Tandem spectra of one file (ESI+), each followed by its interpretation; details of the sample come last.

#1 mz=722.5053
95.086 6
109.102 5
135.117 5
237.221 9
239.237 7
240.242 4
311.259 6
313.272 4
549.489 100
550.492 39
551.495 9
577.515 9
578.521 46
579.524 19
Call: Tentative composition C38H74O10P+. It comes off at 7.1 min.

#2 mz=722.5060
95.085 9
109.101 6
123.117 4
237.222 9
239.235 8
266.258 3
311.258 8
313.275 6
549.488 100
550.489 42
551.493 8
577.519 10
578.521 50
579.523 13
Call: By mass alone: 109.101 C8H13+, 95.085 C7H11+. No formula scored well. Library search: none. It comes off at 7.0 min.

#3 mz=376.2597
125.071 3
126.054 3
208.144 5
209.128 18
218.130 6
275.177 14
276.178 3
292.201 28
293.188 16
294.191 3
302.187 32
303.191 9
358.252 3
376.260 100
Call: Tentatively CC(C)(C)C(=O)Nc1cc(NC(=O)C(C)(C)C)cc(NC(=O)C(C)(C)C)c1 (C21H33N3O3, [M+H]+). This scan alone may not settle the call. Confidence 0.62. It comes off at 4.6 min.
Peak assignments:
125.071 = C6H9N2O+
218.130 = C12H16N3O+
275.177 = C16H23N2O2+
293.188 = C16H25N2O3+ loss of C5H9N
302.187 = C17H24N3O2+ loss of C4H10O
376.260 = C21H34N3O3+ precursor
Structure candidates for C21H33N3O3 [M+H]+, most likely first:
CC(C)(C)C(=O)Nc1cc(NC(=O)C(C)(C)C)cc(NC(=O)C(C)(C)C)c1 (62%)
N-[3,5-bis(2-methylbutanoylamino)phenyl]-2-methylbutanamide, CCC(C)C(=O)Nc1cc(NC(=O)C(C)CC)cc(NC(=O)C(C)CC)c1 (4%)
N-[3,5-bis(3-methylbutanoylamino)phenyl]-3-methylbutanamide, CC(C)CC(=O)Nc1cc(NC(=O)CC(C)C)cc(NC(=O)CC(C)C)c1 (3%)
not listed (31%)

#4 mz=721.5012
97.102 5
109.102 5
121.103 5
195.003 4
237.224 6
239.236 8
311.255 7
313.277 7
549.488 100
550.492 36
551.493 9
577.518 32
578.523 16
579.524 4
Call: Tentative composition C38H74O10P+. It comes off at 7.6 min.
Peak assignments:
97.102 = C7H13+
109.102 = C8H13+
121.103 = C9H13+
549.488 = C35H65O4+

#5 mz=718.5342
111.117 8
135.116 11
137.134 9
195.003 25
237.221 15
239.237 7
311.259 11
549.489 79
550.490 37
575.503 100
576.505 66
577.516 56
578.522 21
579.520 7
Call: Neutral losses: C2H8NO4P to 577.516. By mass alone: 111.117 C8H15+. No formula scored well. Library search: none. It comes off at 7.6 min.

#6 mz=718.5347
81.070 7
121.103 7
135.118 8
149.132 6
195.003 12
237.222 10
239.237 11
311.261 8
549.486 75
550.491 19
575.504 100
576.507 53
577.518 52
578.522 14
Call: Neutral losses: C2H8NO4P to 577.518. By mass alone: 81.070 C6H9+. No formula scored well. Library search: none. It comes off at 7.5 min.

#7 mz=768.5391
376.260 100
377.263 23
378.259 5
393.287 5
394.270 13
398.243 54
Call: Tentatively CC(C)(C)C(=O)Nc1cc(NC(=O)C(C)(C)C)cc(NC(=O)C(C)(C)C)c1 (C21H33N3O3, [2M+NH4]+). Likely class: Benzene and substituted derivatives. This ion alone may not settle the call. Confidence 0.65. It comes off at 4.6 min.
Peak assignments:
376.260 = C21H34N3O3+
393.287 = C21H37N4O3+
394.270 = C19H34N6O3+•

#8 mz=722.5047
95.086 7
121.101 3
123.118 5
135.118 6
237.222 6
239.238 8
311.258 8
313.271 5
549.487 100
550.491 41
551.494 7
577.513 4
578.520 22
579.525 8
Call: By mass alone: 135.118 C10H15+, 95.086 C7H11+. No formula scored well. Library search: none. It comes off at 7.3 min.

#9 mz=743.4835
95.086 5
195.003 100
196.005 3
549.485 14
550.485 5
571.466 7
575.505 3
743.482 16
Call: The ion is C38H73NaO10P+. This scan alone may not settle the call. It comes off at 5.5 min.

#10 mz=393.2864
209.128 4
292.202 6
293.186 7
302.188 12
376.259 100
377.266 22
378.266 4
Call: The ion is C21H37N4O3+. It comes off at 4.6 min.

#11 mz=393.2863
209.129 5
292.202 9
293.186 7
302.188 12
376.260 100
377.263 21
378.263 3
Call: The ion is C21H37N4O3+. It comes off at 4.6 min.

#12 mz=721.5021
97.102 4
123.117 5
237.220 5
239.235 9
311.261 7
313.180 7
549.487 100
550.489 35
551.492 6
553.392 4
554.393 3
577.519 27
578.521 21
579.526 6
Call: The ion is C38H74O10P+. It comes off at 7.5 min.

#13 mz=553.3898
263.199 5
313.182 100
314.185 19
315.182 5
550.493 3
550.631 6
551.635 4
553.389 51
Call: C30H58NaO5S+; most likely C30H58O5S as [M+Na]+. No structure assigned. Confidence 0.71. It comes off at 7.6 min.
Peak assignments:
263.199 = C15H28NaO2+
313.182 = C15H30NaO3S+
553.389 = C30H58NaO5S+ precursor
Structure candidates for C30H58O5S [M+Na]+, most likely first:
Didodecyl 3,3'-sulphinylbispropionate, CCCCCCCCCCCCOC(=O)CC[S+]([O-])CCC(=O)OCCCCCCCCCCCC (37%)
not listed (63%)

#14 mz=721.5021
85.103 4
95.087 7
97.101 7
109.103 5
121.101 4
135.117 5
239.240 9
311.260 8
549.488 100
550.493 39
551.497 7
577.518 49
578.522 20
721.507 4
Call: The ion is C38H74O10P+. This ion alone may not settle the call. It comes off at 7.5 min.

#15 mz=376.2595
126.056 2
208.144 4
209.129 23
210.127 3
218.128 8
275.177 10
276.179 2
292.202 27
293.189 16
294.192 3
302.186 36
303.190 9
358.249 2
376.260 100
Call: The ion is C21H34N3O3+. Confidence 0.94. It comes off at 4.6 min.
Peak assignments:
126.056 = C6H8NO2+
209.129 = C11H17N2O2+
275.177 = C16H23N2O2+
292.202 = C16H26N3O2+ loss of C5H8O
293.189 = C19H23N3+•
358.249 = C21H32N3O2+ loss of H2O
376.260 = C21H34N3O3+ precursor

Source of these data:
Sample origin: Escherichia coli
Instrument: impact HD
This injection: extract: methanol-water (4:1); genotype: carries pCap05 vector with Akkermansia BGC; strain: BL21
Title: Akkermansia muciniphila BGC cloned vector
